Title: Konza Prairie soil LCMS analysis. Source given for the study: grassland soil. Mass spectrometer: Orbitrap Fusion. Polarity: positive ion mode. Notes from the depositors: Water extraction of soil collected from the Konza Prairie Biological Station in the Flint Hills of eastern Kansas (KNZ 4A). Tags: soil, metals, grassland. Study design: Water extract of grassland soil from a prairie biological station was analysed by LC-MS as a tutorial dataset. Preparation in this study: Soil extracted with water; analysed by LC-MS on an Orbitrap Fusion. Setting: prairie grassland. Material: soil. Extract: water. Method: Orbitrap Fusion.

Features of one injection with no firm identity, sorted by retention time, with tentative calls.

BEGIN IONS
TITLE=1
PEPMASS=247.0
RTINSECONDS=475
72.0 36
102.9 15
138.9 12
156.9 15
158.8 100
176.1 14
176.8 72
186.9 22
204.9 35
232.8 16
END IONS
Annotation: Likely inorganic or metal-containing ion. (p = 0.65)

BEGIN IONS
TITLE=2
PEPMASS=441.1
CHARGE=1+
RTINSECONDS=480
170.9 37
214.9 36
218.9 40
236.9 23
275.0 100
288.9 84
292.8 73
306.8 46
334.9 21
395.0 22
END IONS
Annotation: Likely inorganic or metal-containing ion. (p = 0.65)

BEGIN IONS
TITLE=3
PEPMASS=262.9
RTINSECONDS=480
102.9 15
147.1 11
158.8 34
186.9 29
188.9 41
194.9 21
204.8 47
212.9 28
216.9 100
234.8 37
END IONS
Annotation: Likely inorganic or metal-containing ion. (p = 0.65)

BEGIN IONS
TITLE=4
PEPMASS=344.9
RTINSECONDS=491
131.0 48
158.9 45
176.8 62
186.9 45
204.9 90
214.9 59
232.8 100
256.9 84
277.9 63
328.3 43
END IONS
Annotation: Likely inorganic or metal-containing ion. (p = 0.65)

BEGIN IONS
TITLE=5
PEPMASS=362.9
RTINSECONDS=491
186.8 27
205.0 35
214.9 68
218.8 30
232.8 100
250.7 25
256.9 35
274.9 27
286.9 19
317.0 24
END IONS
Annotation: Likely inorganic or metal-containing ion. (p = 0.65)

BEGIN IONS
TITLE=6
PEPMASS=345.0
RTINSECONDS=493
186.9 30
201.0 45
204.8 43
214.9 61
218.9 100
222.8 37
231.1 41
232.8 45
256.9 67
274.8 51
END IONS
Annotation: Likely inorganic or metal-containing ion. (p = 0.65)

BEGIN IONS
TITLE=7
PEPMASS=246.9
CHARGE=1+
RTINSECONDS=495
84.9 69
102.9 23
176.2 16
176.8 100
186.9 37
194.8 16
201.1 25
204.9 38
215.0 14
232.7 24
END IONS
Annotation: Likely inorganic or metal-containing ion. (p = 0.65)

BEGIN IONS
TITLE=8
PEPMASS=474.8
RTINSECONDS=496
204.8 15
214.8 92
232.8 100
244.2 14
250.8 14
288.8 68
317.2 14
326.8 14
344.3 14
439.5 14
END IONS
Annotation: Likely inorganic or metal-containing ion. (p = 0.65)

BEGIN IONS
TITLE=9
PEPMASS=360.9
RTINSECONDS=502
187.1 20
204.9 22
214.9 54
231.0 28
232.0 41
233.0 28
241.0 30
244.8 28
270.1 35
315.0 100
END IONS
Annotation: Likely inorganic or metal-containing ion. (p = 0.65)

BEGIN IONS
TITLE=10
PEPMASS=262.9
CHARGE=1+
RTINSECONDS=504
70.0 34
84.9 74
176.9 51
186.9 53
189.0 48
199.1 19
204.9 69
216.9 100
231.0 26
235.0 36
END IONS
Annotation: Likely inorganic or metal-containing ion. (p = 0.65)

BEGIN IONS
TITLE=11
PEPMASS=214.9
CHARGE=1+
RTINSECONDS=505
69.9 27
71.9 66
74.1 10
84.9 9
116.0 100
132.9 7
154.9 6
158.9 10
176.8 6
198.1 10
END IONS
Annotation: Likely inorganic or metal-containing ion. (p = 0.65)

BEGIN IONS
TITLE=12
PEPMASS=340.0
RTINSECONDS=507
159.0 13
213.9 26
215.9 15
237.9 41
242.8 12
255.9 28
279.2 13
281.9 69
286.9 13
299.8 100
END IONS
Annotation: Likely inorganic or metal-containing ion. (p = 0.65)

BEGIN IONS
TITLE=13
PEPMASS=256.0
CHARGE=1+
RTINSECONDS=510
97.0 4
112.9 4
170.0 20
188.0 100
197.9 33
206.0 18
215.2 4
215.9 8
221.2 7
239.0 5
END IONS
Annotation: Likely inorganic or metal-containing ion. (p = 0.65)

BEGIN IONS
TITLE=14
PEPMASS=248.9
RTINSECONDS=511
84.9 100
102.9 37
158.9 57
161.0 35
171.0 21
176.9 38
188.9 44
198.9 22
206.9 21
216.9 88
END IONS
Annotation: Likely inorganic or metal-containing ion. (p = 0.65)

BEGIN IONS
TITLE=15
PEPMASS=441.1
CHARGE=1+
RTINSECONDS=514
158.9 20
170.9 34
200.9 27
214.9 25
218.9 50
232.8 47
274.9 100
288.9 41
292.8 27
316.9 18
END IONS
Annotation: Likely inorganic or metal-containing ion. (p = 0.65)

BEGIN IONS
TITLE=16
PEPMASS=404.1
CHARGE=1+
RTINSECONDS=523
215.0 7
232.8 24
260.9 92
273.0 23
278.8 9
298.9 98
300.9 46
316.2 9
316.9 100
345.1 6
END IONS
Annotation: Likely inorganic or metal-containing ion. (p = 0.65)

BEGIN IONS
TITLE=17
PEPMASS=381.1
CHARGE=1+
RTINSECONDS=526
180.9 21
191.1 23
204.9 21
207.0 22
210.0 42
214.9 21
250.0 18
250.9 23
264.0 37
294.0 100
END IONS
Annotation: Likely inorganic or metal-containing ion. (p = 0.65)

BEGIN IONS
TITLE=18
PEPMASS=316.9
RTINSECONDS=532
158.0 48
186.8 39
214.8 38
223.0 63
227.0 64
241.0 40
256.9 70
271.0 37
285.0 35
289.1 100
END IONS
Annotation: Likely inorganic or metal-containing ion. (p = 0.65)

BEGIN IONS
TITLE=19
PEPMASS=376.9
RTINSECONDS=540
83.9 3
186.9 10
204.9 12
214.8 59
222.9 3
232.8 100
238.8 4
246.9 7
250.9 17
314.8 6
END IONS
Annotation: Likely inorganic or metal-containing ion. (p = 0.65)

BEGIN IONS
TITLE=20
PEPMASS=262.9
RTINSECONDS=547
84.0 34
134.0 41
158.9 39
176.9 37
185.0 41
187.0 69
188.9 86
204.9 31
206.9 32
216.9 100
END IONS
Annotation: Likely inorganic or metal-containing ion. (p = 0.65)

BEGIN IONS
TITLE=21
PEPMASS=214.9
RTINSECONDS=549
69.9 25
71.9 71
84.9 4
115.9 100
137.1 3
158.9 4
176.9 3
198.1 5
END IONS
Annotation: Likely inorganic or metal-containing ion. (p = 0.65)

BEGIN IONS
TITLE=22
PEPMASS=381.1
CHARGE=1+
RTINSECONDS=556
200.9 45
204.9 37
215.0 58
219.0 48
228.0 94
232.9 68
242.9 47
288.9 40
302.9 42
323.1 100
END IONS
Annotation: Likely inorganic or metal-containing ion. (p = 0.65)

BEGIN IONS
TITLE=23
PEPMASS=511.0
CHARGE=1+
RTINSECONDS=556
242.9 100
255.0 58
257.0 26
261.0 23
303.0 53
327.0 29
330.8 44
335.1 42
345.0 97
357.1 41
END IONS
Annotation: Likely inorganic or metal-containing ion. (p = 0.65)

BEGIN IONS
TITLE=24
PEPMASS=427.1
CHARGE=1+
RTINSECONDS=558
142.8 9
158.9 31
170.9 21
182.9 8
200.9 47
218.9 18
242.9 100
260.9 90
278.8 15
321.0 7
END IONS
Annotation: Likely inorganic or metal-containing ion. (p = 0.65)

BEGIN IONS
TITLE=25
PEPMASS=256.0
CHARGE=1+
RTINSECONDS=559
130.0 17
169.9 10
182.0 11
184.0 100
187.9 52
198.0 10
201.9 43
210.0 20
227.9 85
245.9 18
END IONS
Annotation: Likely inorganic or metal-containing ion. (p = 0.65)

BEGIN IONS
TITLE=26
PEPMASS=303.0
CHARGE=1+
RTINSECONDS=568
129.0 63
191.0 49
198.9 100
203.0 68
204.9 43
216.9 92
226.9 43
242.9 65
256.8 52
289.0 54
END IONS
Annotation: Likely inorganic or metal-containing ion. (p = 0.65)

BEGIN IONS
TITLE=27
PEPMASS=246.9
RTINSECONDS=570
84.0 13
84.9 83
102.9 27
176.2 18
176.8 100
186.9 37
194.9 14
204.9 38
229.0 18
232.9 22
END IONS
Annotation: Likely inorganic or metal-containing ion. (p = 0.65)

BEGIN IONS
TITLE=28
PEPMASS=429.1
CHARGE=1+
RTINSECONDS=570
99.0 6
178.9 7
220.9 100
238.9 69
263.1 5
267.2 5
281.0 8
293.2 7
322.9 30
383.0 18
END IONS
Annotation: Likely inorganic or metal-containing ion. (p = 0.65)

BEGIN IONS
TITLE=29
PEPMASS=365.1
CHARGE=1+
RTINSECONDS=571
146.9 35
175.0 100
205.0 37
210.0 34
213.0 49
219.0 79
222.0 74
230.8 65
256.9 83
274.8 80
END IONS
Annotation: Likely inorganic or metal-containing ion. (p = 0.65)

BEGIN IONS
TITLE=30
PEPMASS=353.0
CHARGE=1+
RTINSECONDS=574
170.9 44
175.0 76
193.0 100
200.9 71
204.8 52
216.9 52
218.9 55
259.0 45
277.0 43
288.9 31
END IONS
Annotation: Likely inorganic or metal-containing ion. (p = 0.65)

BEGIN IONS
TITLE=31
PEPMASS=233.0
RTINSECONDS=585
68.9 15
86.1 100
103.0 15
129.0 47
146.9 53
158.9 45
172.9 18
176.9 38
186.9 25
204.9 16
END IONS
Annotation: Likely inorganic or metal-containing ion. (p = 0.65)

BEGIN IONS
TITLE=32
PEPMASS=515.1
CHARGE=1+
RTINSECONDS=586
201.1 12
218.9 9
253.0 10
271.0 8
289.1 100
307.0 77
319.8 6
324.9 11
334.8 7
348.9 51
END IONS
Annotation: Likely inorganic or metal-containing ion. (p = 0.65)

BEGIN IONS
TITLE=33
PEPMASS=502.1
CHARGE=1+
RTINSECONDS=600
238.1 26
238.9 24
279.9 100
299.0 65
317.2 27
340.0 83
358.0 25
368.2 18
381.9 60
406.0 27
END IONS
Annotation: Likely inorganic or metal-containing ion. (p = 0.65)

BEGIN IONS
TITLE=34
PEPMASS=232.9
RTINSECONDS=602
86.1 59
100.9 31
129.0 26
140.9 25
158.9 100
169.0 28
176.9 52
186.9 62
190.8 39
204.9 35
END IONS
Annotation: Likely inorganic or metal-containing ion. (p = 0.65)
